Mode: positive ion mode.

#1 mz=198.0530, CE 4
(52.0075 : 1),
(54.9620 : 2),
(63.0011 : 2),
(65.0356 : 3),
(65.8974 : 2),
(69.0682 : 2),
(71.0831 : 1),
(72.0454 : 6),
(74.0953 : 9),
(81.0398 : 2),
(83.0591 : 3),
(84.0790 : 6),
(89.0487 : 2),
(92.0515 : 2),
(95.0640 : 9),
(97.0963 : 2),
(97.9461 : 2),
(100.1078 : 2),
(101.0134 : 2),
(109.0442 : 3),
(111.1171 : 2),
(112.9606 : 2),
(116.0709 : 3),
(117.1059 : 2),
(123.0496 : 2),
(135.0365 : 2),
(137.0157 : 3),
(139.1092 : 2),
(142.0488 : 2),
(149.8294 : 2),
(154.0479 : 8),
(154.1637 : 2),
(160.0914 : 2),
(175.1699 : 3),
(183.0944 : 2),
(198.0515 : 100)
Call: Fragments with one fitting formula: 116.0709 C5H10NO2+.

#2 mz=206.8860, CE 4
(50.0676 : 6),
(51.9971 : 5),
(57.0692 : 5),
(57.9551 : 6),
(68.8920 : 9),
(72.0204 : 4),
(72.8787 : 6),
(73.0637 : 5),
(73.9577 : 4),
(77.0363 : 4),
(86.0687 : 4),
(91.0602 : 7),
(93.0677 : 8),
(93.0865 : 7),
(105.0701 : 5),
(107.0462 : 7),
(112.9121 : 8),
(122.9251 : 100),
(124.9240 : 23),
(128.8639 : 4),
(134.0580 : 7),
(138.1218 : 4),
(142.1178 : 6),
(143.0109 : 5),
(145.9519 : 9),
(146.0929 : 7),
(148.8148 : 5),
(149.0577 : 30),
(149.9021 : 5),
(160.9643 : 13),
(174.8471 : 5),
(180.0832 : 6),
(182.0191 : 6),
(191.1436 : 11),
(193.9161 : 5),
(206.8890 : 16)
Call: No confident match or formula.

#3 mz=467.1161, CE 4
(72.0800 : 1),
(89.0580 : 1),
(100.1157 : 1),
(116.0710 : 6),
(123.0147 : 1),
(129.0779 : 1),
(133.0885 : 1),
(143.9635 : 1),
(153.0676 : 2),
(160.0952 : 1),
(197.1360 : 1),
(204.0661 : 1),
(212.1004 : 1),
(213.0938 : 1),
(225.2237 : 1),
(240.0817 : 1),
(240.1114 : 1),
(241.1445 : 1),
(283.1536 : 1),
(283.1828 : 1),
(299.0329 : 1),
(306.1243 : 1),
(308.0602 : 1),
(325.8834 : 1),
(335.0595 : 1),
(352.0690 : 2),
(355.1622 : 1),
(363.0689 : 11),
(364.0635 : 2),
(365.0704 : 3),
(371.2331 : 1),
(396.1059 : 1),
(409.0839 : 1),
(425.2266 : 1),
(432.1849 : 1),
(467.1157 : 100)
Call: Candidate ion formulas, none certain: C19H24N4O6PS+ (93% of fragment height). Fragments with one fitting formula: 116.0710 C5H10NO2+.
